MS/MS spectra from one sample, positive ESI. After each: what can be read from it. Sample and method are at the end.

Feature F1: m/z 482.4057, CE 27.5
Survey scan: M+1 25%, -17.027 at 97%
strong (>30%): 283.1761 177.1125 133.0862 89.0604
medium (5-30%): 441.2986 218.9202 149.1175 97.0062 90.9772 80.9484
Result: Ion C25H56NO7+, likely [M+NH4]+ of C25H52O7; structure open. This scan alone may not settle the call. Retention 7.0 min.
Structure candidates for C25H52O7 [M+NH4]+, most likely first: CCCCCCCCCCCCCOCCOCCOCCOCCOCCOCCO: 0.27; CCCCCCCCCCCC(C)OCCOCCOCCOCCOCCOCCO (in silico): 0.04; none of these: 0.69
Assigned peaks: 149.1175: C7H17O3+; 283.1761: C12H27O7+

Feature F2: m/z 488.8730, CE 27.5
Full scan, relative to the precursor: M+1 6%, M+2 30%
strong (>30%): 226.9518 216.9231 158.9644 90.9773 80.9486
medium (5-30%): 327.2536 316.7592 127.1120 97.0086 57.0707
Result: Reads as inorganic or metal-containing ion. Retention 7.1 min.

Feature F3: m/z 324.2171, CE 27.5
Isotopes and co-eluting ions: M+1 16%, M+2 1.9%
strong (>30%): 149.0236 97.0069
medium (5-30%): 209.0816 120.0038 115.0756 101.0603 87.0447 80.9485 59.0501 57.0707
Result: Ion C18H30NO4+, likely [M+NH4]+ of C18H26O4; structure open. Retention 7.0 min.
Structure candidates for C18H26O4 [M+NH4]+, most likely first: 2-O-heptyl 1-O-propyl benzene-1,2-dicarboxylate, CCCCCCCOC(=O)c1ccccc1C(=O)OCCC: 0.16; CCCOC(=O)c1ccccc1C(=O)OC(C(C)C)C(C)C: 0.06; 4-O-heptyl 1-O-propyl benzene-1,4-dicarboxylate, CCCCCCCOC(=O)c1ccc(C(=O)OCCC)cc1: 0.05; 3-O-heptyl 1-O-propyl benzene-1,3-dicarboxylate, CCCCCCCOC(=O)c1cccc(C(=O)OCCC)c1: 0.03; none of these: 0.70
Assigned peaks: 57.0707: C4H9+; 59.0501: C3H7O+; 87.0447: C4H7O2+; 101.0603: C5H9O2+; 115.0756: C6H11O2+; 149.0236: C8H5O3+; 209.0816: C11H13O4+

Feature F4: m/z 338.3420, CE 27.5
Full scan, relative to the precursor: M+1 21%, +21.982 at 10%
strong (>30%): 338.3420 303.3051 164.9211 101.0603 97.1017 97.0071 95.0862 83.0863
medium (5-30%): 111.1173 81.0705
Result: Ion formula C22H44NO+; adduct and structure open. Retention 6.9 min.
Assigned peaks: 81.0705: C6H9+; 83.0863: C6H11+; 95.0862: C7H11+; 97.1017: C7H13+; 111.1173: C8H15+; 303.3051: C22H39+; 338.3420: C22H44NO+ precursor

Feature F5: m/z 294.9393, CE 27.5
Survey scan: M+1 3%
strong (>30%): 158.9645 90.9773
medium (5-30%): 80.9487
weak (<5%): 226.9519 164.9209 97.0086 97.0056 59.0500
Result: Reads as inorganic or metal-containing ion. Retention 7.0 min.

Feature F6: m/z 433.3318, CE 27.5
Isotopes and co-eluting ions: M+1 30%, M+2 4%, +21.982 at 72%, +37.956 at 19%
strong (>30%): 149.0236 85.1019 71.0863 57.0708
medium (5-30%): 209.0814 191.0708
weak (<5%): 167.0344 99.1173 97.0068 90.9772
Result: Ion C27H45O4+, likely [M+H]+ of C27H44O4; structure open. Retention 7.1 min.
Structure candidates for C27H44O4 [M+H]+, most likely first: CC(C)CCCCCCCOC(=O)c1ccccc1C(=O)OCCCCCCC(C)C: 0.14; 2-O-decyl 1-O-nonyl benzene-1,2-dicarboxylate, CCCCCCCCCCOC(=O)c1ccccc1C(=O)OCCCCCCCCC: 0.09; none of these: 0.77
Assigned peaks: 57.0708: C4H9+; 71.0863: C5H11+; 85.1019: C6H13+; 99.1173: C7H15+; 149.0236: C8H5O3+; 191.0708: C11H11O3+; 209.0814: C11H13O4+

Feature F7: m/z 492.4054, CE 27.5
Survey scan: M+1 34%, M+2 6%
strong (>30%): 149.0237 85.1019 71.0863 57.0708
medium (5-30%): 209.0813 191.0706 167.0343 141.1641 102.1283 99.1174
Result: Ion C30H54NO4+, likely [M+NH4]+ of C30H50O4; structure open. Retention 7.0 min.
Assigned peaks: 57.0708: C4H9+; 71.0863: C5H11+; 85.1019: C6H13+; 99.1174: C7H15+; 141.1641: C10H21+; 149.0237: C8H5O3+; 167.0343: C8H7O4+; 191.0706: C11H11O3+; 209.0813: C11H13O4+

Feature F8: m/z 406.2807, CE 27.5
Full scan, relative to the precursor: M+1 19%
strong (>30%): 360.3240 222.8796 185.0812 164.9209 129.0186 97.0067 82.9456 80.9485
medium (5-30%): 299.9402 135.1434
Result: Ion formula probably C20H40NO7+. The call may need more than this one scan. Some main peaks are unassigned, so the spectrum may be mixed. Retention 7.0 min.

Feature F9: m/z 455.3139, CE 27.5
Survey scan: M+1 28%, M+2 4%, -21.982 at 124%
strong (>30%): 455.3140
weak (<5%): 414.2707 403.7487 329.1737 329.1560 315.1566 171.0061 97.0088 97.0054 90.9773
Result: Ion formula C27H44NaO4+; adduct and structure open. This scan alone may not settle the call. Retention 7.0 min.

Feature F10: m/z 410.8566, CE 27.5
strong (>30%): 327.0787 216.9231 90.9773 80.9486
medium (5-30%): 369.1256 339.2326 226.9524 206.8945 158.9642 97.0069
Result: Likely salt cluster ion: C4H4O8Cl2Na7+. Retention 7.1 min.

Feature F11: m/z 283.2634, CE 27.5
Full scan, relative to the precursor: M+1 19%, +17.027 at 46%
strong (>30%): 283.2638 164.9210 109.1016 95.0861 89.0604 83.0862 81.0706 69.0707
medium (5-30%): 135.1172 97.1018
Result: Ion C18H35O2+, likely [M+H]+ of C18H34O2; structure open. Retention 7.0 min.
Assigned peaks: 69.0707: C5H9+; 81.0706: C6H9+; 83.0862: C6H11+; 95.0861: C7H11+; 97.1018: C7H13+; 109.1016: C8H13+; 135.1172: C10H15+; 283.2638: C18H35O2+ precursor

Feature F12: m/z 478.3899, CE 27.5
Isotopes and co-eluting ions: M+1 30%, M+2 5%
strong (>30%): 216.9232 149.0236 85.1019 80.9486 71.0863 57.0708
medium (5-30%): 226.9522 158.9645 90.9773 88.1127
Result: Ion formula probably C29H52NO4+. Retention 7.0 min.
Assigned peaks: 57.0708: C4H9+; 71.0863: C5H11+; 85.1019: C6H13+; 149.0236: C8H5O3+

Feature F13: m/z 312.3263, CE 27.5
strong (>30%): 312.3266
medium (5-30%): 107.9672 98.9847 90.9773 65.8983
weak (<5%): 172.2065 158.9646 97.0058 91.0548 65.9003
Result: Fragments with one fitting formula: 172.2065 C11H26N+, 91.0548 C7H7+. Often a marker: 91.0548 (benzyl or tropylium); isomers are possible. The spectrum may be mixed. Retention 7.1 min.

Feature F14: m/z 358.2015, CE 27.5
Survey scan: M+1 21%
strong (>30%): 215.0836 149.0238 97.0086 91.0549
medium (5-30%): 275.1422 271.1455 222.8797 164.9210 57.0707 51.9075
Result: Ion formula probably C21H28NO4+. This scan alone may not settle the call. Retention 7.0 min.

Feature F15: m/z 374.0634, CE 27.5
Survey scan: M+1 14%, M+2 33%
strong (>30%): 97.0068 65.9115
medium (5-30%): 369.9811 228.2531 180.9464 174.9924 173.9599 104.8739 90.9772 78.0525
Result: Reads as inorganic or metal-containing ion. Retention 7.0 min.

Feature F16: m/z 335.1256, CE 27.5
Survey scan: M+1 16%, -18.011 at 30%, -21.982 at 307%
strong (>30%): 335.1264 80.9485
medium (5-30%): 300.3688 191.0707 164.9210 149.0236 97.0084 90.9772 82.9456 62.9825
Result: Ion formula C19H20NaO4+; adduct and structure open. This ion alone may not settle the call. Some main peaks are unassigned, so the spectrum may be mixed. Retention 7.0 min.

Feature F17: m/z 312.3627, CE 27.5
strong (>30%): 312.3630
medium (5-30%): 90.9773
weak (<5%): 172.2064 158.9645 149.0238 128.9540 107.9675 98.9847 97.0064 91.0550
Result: Fragments with one fitting formula: 172.2064 C11H26N+, 91.0550 C7H7+. Often a marker: 91.0550 (benzyl or tropylium); isomers are possible. The spectrum may be mixed. Retention 7.1 min.

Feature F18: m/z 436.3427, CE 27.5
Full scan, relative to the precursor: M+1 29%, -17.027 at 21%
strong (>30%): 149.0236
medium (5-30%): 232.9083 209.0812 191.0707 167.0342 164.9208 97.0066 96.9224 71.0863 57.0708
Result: Tentatively Diisononyl phthalate, CC(C)CCCCCCOC(=O)c1ccccc1C(=O)OCCCCCCC(C)C or a related isomer (C26H42O4, [M+NH4]+). Retention 7.0 min.
Structure candidates for C26H42O4 [M+NH4]+, most likely first: Diisononyl phthalate, CC(C)CCCCCCOC(=O)c1ccccc1C(=O)OCCCCCCC(C)C: 0.27; 3-O-pentadecyl 1-O-propyl benzene-1,3-dicarboxylate, CCCCCCCCCCCCCCCOC(=O)c1cccc(C(=O)OCCC)c1: 0.03; Dinonyl phthalate, CCCCCCCCCOC(=O)c1ccccc1C(=O)OCCCCCCCCC: 0.03; Octyl decyl phthalate, CCCCCCCCCCOC(=O)c1ccccc1C(=O)OCCCCCCCC: 0.03; none of these: 0.64
Assigned peaks: 57.0708: C4H9+; 71.0863: C5H11+; 149.0236: C8H5O3+; 167.0342: C8H7O4+; 191.0707: C11H11O3+; 209.0812: C11H13O4+

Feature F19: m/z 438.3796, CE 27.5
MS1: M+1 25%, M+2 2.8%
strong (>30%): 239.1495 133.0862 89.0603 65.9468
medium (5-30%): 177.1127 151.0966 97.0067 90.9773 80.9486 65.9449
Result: Ion C23H52NO6+, likely [M+NH4]+ of C23H48O6; structure open. Retention 7.0 min.
Structure candidates for C23H48O6 [M+NH4]+, most likely first: 2-[2-[2-[2-(2-tridecoxyethoxy)ethoxy]ethoxy]ethoxy]ethanol, CCCCCCCCCCCCCOCCOCCOCCOCCOCCO: 0.20; CCCCCCCCCCCC(C)OCCOCCOCCOCCOCCO (in silico): 0.08; none of these: 0.72
Assigned peaks: 151.0966: C6H15O4+; 239.1495: C10H23O6+

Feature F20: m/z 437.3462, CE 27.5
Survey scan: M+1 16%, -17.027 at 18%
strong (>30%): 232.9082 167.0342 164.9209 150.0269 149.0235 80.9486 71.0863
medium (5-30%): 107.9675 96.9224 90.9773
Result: Ion formula C26H46NO4+; adduct and structure open. The selected precursor is its M+1 isotope peak. Retention 7.1 min.

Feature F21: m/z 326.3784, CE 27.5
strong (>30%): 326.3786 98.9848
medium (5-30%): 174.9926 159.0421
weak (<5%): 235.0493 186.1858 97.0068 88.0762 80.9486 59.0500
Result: Fragments with one fitting formula: 88.0762 C4H10NO+, 59.0500 C3H7O+. The spectrum may be mixed. Retention 7.1 min.

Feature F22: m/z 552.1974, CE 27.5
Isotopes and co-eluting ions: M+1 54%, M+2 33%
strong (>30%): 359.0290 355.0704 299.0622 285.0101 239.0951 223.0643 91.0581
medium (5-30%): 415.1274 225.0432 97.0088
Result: Reads as siloxane background ion. Retention 7.1 min.

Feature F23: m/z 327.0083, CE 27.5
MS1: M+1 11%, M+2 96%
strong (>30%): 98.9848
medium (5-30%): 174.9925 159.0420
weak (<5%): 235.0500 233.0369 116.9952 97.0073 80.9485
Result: Ion formula probably C9H19Cl3O4P+. Retention 7.1 min.

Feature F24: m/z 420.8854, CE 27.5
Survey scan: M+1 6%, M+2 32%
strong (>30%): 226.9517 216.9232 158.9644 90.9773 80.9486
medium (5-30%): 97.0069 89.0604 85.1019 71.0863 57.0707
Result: Reads as inorganic or metal-containing ion. Retention 7.0 min.

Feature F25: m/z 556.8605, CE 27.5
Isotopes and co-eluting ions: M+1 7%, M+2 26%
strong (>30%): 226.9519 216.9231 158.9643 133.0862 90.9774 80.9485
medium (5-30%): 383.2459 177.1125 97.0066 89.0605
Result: Reads as inorganic or metal-containing ion. Retention 7.0 min.

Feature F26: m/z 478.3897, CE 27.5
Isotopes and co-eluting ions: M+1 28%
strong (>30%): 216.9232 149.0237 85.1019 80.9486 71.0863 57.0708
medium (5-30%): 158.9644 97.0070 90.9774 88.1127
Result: Ion formula probably C29H52NO4+. Retention 7.1 min.
Assigned peaks: 57.0708: C4H9+; 71.0863: C5H11+; 85.1019: C6H13+; 149.0237: C8H5O3+

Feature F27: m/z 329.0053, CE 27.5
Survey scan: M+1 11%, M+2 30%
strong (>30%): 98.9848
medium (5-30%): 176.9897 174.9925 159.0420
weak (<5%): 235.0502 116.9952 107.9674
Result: Ion formula probably C9H19Cl3O4P+. The selected precursor is its M+2 isotope peak. Retention 7.1 min.

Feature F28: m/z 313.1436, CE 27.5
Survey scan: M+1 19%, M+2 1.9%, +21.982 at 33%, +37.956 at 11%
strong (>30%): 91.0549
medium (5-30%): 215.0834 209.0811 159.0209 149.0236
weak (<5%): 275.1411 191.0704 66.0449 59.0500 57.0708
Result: Likely Benzyl butyl phthalate, CCCCOC(=O)c1ccccc1C(=O)OCc1ccccc1 or a close isomer (C19H20O4, [M+H]+). Retention 7.1 min.
Structure candidates for C19H20O4 [M+H]+, most likely first: Benzyl butyl phthalate, CCCCOC(=O)c1ccccc1C(=O)OCc1ccccc1: 0.83; none of these: 0.17
Assigned peaks: 57.0708: C4H9+; 59.0500: C3H7O+; 91.0549: C7H7+; 149.0236: C8H5O3+; 191.0704: C11H11O3+; 209.0811: C11H13O4+

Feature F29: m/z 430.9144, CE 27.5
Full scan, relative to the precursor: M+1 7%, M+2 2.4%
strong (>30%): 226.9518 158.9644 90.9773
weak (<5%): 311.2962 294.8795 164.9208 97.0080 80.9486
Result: Likely salt cluster ion: C6H6O12Na7+. Retention 7.1 min.

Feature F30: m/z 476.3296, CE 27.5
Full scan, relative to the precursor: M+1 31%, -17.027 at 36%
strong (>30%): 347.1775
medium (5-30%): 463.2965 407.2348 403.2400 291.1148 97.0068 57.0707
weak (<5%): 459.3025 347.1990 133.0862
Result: Tentatively bis(2,4-ditert-butylphenyl) hydrogen phosphite, CC(C)(C)c1ccc(OP(O)Oc2ccc(C(C)(C)C)cc2C(C)(C)C)c(C(C)(C)C)c1 (C28H43O3P, [M+NH4]+). Retention 7.0 min.
Structure candidates for C28H43O3P [M+NH4]+, most likely first: bis(2,4-ditert-butylphenyl) hydrogen phosphite, CC(C)(C)c1ccc(OP(O)Oc2ccc(C(C)(C)C)cc2C(C)(C)C)c(C(C)(C)C)c1: 0.56; none of these: 0.44
Assigned peaks: 57.0707: C4H9+; 291.1148: C16H20O3P+; 347.1775: C20H28O3P+; 403.2400: C24H36O3P+; 459.3025: C28H44O3P+

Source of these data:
Species: Homo sapiens
Instrument: Thermo Q Exactive Orbitrap
This injection: material: Adipocyte spheroids; time: day 12; method: hexane phase; reversed phase C18; positive mode; extract: hexane phase; treatment: adipogenic differentiation cocktail; strain: TERT-hWA
Dataset: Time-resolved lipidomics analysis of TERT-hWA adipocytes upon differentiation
